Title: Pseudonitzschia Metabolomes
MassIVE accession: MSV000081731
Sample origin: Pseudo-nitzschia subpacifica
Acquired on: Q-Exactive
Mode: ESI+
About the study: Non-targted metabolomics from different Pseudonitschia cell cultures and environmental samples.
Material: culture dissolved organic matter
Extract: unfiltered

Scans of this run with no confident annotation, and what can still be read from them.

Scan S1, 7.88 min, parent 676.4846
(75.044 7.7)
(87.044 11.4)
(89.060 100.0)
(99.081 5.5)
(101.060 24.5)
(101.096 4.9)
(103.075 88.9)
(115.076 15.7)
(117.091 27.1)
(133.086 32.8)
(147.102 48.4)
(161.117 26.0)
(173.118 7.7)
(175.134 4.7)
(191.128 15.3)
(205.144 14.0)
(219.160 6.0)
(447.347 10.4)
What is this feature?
Ion C32H70NO13+, likely [M+NH4]+ of C32H66O13; structure open.
Peak formulas, by exact mass: 75.044 = C3H7O2+; 87.044 = C4H7O2+; 89.060 = C4H9O2+; 99.081 = C6H11O+; 101.060 = C5H9O2+; 101.096 = C6H13O+; 103.075 = C5H11O2+; 115.076 = C6H11O2+; 117.091 = C6H13O2+; 133.086 = C6H13O3+; 147.102 = C7H15O3+; 161.117 = C8H17O3+; 173.118 = C9H17O3+; 175.134 = C9H19O3+; 191.128 = C9H19O4+; 205.144 = C10H21O4+; 219.160 = C11H23O4+

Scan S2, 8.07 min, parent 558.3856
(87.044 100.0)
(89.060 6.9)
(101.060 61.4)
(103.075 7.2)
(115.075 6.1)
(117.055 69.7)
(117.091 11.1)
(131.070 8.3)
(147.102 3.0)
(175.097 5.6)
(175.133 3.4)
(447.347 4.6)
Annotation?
Ion C26H56NO11+, likely [M+NH4]+ of C26H52O11; structure open.
Possible structures for C26H52O11 [M+NH4]+ (probability): CCOC(=O)CCOCCOCCOCCOCCOCCOCCOCCOCCOCC(C)CC, p=5%; CCCCCCOCCOCCOCCOCCOCCOCCOCCOCCOCCC(=O)OC, p=5%; other, p=90%
Peak formulas, by exact mass: 87.044 = C4H7O2+; 89.060 = C4H9O2+; 101.060 = C5H9O2+; 103.075 = C5H11O2+; 115.075 = C6H11O2+; 117.055 = C5H9O3+; 117.091 = C6H13O2+; 131.070 = C6H11O3+; 175.097 = C8H15O4+

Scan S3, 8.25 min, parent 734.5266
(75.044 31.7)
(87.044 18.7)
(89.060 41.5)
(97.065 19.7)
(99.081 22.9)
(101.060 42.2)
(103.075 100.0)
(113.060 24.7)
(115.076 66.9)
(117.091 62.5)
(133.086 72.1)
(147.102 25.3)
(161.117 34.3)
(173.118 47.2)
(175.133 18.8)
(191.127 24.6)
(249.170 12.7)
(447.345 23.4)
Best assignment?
Tentative composition C35H76NO14+.
Peak formulas, by exact mass: 75.044 = C3H7O2+; 87.044 = C4H7O2+; 89.060 = C4H9O2+; 97.065 = C6H9O+; 99.081 = C6H11O+; 101.060 = C5H9O2+; 103.075 = C5H11O2+; 113.060 = C6H9O2+; 115.076 = C6H11O2+; 117.091 = C6H13O2+; 133.086 = C6H13O3+; 147.102 = C7H15O3+; 161.117 = C8H17O3+; 173.118 = C9H17O3+; 175.133 = C9H19O3+; 191.127 = C9H19O4+; 249.170 = C12H25O5+

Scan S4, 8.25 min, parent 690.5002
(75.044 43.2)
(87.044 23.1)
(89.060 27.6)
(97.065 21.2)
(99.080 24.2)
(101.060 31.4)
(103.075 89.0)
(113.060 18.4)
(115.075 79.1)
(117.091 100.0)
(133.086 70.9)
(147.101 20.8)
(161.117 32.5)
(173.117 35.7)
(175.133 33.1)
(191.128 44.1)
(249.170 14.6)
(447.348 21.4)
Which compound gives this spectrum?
Ion C33H72NO13+, likely [M+NH4]+ of C33H68O13; structure open.
Peak formulas, by exact mass: 75.044 = C3H7O2+; 87.044 = C4H7O2+; 89.060 = C4H9O2+; 97.065 = C6H9O+; 99.080 = C6H11O+; 101.060 = C5H9O2+; 103.075 = C5H11O2+; 113.060 = C6H9O2+; 115.075 = C6H11O2+; 117.091 = C6H13O2+; 133.086 = C6H13O3+; 147.101 = C7H15O3+; 161.117 = C8H17O3+; 173.117 = C9H17O3+; 175.133 = C9H19O3+; 191.128 = C9H19O4+; 249.170 = C12H25O5+

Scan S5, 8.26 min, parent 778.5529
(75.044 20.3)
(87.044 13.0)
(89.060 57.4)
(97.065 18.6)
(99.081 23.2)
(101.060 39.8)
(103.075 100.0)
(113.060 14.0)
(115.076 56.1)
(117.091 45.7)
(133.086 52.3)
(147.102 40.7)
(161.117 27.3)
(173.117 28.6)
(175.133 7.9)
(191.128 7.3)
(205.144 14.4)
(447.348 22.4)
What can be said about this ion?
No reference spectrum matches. Formula: undetermined. Fragments with one fitting formula: 173.117 C9H17O3+, 147.102 C7H15O3+, 133.086 C6H13O3+, 117.091 C6H13O2+, 115.076 C6H11O2+, 113.060 C6H9O2+, 103.075 C5H11O2+, 101.060 C5H9O2+, 99.081 C6H11O+, 97.065 C6H9O+, 89.060 C4H9O2+, 87.044 C4H7O2+, 75.044 C3H7O2+. Possible markers: 133.086 (polyethylene glycol unit), 89.060 (polyethylene glycol unit).

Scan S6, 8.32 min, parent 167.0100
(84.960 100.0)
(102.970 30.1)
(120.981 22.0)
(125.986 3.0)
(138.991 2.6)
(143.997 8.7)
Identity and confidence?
Likely calcium adduct ion: CaC3H8N2O2Na+.

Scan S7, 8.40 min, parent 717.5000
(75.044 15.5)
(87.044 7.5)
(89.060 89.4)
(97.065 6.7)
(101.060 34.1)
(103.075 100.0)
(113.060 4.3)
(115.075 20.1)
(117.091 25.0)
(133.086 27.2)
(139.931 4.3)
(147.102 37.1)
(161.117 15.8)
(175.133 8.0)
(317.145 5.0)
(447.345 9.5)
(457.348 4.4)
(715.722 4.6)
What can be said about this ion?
Tentative composition C35H73O14+. This ion alone may not settle the call.
Peak formulas, by exact mass: 75.044 = C3H7O2+; 87.044 = C4H7O2+; 89.060 = C4H9O2+; 97.065 = C6H9O+; 101.060 = C5H9O2+; 103.075 = C5H11O2+; 113.060 = C6H9O2+; 115.075 = C6H11O2+; 117.091 = C6H13O2+; 133.086 = C6H13O3+; 147.102 = C7H15O3+; 161.117 = C8H17O3+; 175.133 = C9H19O3+; 317.145 = C11H25O10+

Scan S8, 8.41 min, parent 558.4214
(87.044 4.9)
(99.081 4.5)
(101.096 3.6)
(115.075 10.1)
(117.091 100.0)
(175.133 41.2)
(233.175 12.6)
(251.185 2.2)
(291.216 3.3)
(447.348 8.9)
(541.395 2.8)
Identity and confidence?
Tentatively PPG (9), CC(O)COC(C)COC(C)COC(C)COC(C)COC(C)COC(C)COC(C)COC(C)CO (C27H56O10, [M+NH4]+). Likely class: Organooxygen compounds.
Possible structures for C27H56O10 [M+NH4]+ (probability): PPG (9), CC(O)COC(C)COC(C)COC(C)COC(C)COC(C)COC(C)COC(C)COC(C)CO, p=67%; other, p=33%
Peak formulas, by exact mass: 87.044 = C4H7O2+; 99.081 = C6H11O+; 115.075 = C6H11O2+; 117.091 = C6H13O2+; 175.133 = C9H19O3+; 233.175 = C12H25O4+
